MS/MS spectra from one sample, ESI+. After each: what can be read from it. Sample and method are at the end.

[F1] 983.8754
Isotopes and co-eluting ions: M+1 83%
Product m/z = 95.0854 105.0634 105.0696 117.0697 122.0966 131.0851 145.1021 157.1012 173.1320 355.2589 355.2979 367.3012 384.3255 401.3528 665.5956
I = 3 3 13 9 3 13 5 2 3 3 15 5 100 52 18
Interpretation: Low-mass fragments fit 131.0851 C10H11+, 117.0697 C9H9+, 105.0696 C8H9+. tR 16.8 min.

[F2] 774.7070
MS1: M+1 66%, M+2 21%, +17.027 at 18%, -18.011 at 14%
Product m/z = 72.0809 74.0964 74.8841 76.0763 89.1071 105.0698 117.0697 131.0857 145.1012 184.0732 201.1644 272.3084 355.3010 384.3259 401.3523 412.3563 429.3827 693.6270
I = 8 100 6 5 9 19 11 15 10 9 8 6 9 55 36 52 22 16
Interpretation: Low-mass fragments fit 145.1012 C11H13+, 131.0857 C10H11+, 117.0697 C9H9+, 105.0698 C8H9+, 89.1071 C4H13N2+, 76.0763 C3H10NO+, 74.0964 C4H12N+, 72.0809 C4H10N+. tR 16.9 min.

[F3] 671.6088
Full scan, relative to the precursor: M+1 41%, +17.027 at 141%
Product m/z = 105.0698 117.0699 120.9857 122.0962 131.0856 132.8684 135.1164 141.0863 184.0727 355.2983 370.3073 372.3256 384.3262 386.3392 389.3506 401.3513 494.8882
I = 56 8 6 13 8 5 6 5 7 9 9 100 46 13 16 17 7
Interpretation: Tentative formulas, best first: C43H79N2O3+ (77% of fragment height). Top candidate: [M+H]+ of C43H78N2O3. Assuming C43H79N2O3+: main product ions: 401.3513 C26H45N2O+, 389.3506 C25H45N2O+, 386.3392 C26H44NO+, 384.3262 C26H42NO+, 372.3256 C25H42NO+, 355.2983 C25H39O+, 135.1164 C10H15+, 131.0856 C10H11+, 122.0962 C8H12N+, 117.0699 C9H9+, 105.0698 C8H9+. tR 16.9 min.

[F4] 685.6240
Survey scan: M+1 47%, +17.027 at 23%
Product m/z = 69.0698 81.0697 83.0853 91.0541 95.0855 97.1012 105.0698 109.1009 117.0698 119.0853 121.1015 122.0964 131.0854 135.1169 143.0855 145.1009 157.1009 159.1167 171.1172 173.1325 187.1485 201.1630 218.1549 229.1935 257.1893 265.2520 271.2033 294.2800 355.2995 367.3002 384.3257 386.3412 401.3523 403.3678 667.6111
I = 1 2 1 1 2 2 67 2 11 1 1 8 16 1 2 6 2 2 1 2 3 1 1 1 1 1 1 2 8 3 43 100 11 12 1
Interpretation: C44H81N2O3+; most likely C44H80N2O3 as [M+H]+. No structure assigned. Class: Fatty Acyls. tR 16.9 min.
Assigned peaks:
- 403.3678 = C26H47N2O+
- 401.3523 = C26H45N2O+
- 386.3412 = C26H44NO+
- 384.3257 = C26H42NO+
- 355.2995 = C25H39O+
- 145.1009 = C11H13+
- 131.0854 = C10H11+
- 122.0964 = C8H12N+
- 117.0698 = C9H9+
- 105.0698 = C8H9+
Chance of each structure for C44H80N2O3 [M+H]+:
- 0.30 CCCCCCCCCCCCCCCCCC(=O)NCc1cccc(CNC(=O)CCCCCCCCCCC(O)CCCCCC)c1
- 0.70 none of these

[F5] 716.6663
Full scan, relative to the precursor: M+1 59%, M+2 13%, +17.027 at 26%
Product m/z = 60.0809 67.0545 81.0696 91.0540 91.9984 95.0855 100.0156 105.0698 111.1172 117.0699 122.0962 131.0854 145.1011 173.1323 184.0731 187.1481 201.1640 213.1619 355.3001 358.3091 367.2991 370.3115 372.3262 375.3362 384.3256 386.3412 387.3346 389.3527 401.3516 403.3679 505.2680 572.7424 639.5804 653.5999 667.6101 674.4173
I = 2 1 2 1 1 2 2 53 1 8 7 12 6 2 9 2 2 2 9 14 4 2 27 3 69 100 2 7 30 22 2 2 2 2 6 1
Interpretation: Low-mass fragments fit 145.1011 C11H13+, 131.0854 C10H11+, 122.0962 C8H12N+, 117.0699 C9H9+, 105.0698 C8H9+. Tentative formulas, best first: C45H86N3O3+ (96% of fragment height). tR 16.9 min.

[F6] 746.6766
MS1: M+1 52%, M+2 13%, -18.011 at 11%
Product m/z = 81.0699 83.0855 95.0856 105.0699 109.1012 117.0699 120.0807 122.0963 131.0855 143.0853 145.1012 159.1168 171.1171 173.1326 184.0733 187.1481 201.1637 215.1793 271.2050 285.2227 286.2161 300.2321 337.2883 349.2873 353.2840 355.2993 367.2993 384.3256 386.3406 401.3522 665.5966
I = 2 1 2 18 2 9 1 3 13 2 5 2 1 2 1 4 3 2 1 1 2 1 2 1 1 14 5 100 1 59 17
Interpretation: Low-mass fragments fit 131.0855 C10H11+, 117.0699 C9H9+, 105.0699 C8H9+. Tentative formulas, best first: C46H88N3O4+ (100% of fragment height). tR 16.9 min.

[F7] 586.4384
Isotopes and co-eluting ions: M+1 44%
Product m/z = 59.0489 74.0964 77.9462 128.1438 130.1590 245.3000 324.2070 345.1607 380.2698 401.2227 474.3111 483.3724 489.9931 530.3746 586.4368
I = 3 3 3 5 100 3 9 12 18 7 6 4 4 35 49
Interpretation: Tentative composition C36H61NO3P+. tR 16.9 min.
Assigned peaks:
- 586.4368 = C36H61NO3P+ precursor
- 530.3746 = C32H53NO3P+ (loss of C4H8)
- 474.3111 = C28H45NO3P+
- 401.2227 = C24H34O3P+
- 345.1607 = C20H26O3P+
- 130.1590 = C8H20N+
- 128.1438 = C8H18N+

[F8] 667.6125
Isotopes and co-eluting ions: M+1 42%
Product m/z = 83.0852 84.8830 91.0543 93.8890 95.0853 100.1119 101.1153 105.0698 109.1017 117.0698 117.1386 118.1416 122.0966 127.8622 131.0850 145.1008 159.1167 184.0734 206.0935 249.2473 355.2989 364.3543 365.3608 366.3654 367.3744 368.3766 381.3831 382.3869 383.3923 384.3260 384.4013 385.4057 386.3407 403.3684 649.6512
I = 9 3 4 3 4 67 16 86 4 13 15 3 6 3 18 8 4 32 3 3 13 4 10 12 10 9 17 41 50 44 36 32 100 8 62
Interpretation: Tentative formulas, best first: C44H79N2O2+ (57% of fragment height). Assuming C44H79N2O2+: assigned ions: 403.3684 C26H47N2O+, 386.3407 C26H44NO+, 385.4057 C25H53O2+, 384.3260 C26H42NO+, 381.3831 C24H49N2O+, 355.2989 C25H39O+, 159.1167 C12H15+, 145.1008 C11H13+, 131.0850 C10H11+, 122.0966 C8H12N+, 117.1386 C6H17N2+, 117.0698 C9H9+, 109.1017 C8H13+, 105.0698 C8H9+, 100.1119 C6H14N+, 95.0853 C7H11+, 83.0852 C6H11+. tR 16.9 min.

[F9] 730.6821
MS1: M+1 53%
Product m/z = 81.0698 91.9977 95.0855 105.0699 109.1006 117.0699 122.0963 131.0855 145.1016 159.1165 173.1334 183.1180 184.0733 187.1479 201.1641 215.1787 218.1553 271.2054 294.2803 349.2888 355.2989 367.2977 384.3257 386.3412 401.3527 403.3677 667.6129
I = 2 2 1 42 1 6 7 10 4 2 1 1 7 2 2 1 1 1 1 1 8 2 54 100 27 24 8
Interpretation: Low-mass fragments fit 131.0855 C10H11+, 122.0963 C8H12N+, 117.0699 C9H9+, 105.0699 C8H9+. Tentative formulas, best first: C44H93NO4P+ (100% of fragment height); C46H88N3O3+ (92% of fragment height). tR 16.9 min.

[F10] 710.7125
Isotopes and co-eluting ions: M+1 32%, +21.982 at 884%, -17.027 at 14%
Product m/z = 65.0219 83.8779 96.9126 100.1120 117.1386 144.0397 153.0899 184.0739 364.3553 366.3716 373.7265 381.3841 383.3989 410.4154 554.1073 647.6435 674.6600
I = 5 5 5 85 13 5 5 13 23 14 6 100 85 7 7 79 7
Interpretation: Low-mass fragments fit 117.1386 C6H17N2+, 100.1120 C6H14N+. tR 16.9 min.

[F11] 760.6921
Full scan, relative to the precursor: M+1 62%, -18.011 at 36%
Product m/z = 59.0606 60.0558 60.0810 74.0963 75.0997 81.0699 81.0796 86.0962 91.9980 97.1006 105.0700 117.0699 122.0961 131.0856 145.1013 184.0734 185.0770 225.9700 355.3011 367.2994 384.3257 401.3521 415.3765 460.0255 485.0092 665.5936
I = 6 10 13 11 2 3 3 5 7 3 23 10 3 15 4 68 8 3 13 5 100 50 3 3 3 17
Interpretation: Low-mass fragments fit 131.0856 C10H11+, 117.0699 C9H9+, 105.0700 C8H9+, 86.0962 C5H12N+, 74.0963 C4H12N+, 60.0810 C3H10N+, 59.0606 C2H7N2+. tR 16.9 min.

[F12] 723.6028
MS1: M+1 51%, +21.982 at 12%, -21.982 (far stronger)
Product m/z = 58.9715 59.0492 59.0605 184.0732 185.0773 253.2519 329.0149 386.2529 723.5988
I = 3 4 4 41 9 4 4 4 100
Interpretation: Low-mass fragments fit 59.0605 C2H7N2+, 59.0492 C3H7O+. tR 17.0 min.

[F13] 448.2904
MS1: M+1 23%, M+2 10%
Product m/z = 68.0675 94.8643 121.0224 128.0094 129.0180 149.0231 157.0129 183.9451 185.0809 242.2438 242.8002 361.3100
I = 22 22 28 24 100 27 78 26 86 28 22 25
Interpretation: Tentative composition C22H42NO8+. tR 17.0 min.
Assigned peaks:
- 185.0809 = C9H13O4+
- 157.0129 = C6H5O5+
- 149.0231 = C8H5O3+
- 129.0180 = C5H5O4+
- 128.0094 = C5H4O4+•
Chance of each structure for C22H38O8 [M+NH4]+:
- 0.09 2-(2-hexadecanoyloxy-2-oxoethyl)-2-hydroxybutanedioic acid, CCCCCCCCCCCCCCCC(=O)OC(=O)CC(O)(CC(=O)O)C(=O)O
- 0.03 2-hexadecanoyloxypropane-1,2,3-tricarboxylic acid, CCCCCCCCCCCCCCCC(=O)OC(CC(=O)O)(CC(=O)O)C(=O)O
- 0.88 none of these

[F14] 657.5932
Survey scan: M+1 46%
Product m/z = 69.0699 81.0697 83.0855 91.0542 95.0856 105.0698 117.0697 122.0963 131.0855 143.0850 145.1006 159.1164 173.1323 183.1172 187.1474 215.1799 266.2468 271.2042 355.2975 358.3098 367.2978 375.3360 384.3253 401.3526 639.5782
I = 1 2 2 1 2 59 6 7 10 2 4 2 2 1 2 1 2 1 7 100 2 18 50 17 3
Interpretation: Tentative composition C42H77N2O3+. tR 17.0 min.
Assigned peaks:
- 401.3526 = C26H45N2O+
- 384.3253 = C26H42NO+
- 375.3360 = C24H43N2O+
- 358.3098 = C24H40NO+
- 355.2975 = C25H39O+
- 131.0855 = C10H11+
- 122.0963 = C8H12N+
- 117.0697 = C9H9+
- 105.0698 = C8H9+

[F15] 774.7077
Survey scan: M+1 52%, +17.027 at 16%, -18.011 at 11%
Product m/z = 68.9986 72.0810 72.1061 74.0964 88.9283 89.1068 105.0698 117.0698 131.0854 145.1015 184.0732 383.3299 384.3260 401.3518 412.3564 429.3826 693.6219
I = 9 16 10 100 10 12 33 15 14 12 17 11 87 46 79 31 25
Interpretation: Low-mass fragments fit 145.1015 C11H13+, 131.0854 C10H11+, 117.0698 C9H9+, 105.0698 C8H9+, 89.1068 C4H13N2+, 74.0964 C4H12N+, 72.0810 C4H10N+. tR 17.0 min.

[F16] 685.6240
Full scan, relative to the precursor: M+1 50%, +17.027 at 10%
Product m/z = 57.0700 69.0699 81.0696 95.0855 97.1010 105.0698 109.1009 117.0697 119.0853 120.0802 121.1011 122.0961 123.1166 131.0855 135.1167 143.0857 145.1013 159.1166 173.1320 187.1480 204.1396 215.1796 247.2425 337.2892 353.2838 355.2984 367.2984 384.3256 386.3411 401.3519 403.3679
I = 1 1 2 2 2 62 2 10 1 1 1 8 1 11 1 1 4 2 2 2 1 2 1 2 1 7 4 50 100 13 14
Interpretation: Tentative composition C44H81N2O3+. tR 17.0 min.
Assigned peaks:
- 403.3679 = C26H47N2O+
- 401.3519 = C26H45N2O+
- 386.3411 = C26H44NO+
- 384.3256 = C26H42NO+
- 355.2984 = C25H39O+
- 131.0855 = C10H11+
- 122.0961 = C8H12N+
- 117.0697 = C9H9+
- 105.0698 = C8H9+
Chance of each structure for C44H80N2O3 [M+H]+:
- 0.15 CCCCCCCCCCCCCCCCCC(=O)NCc1cccc(CNC(=O)CCCCCCCCCCC(O)CCCCCC)c1
- 0.04 CCCCCCCCCCCCCCCCCC(=O)NCc1ccc(CNC(=O)CCCCCCCCCCC(O)CCCCCC)cc1 (in silico)
- 0.81 none of these

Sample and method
Sample origin: Homo sapiens
Acquired on: Thermo Q Exactive Orbitrap
Preparation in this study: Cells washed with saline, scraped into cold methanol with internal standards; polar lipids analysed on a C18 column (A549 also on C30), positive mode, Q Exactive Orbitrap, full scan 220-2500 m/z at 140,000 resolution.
Sample: material: lung cancer cells; time: 24 hours; method: reversed phase C30, positive mode; strain: A549; genotype: wild type
Data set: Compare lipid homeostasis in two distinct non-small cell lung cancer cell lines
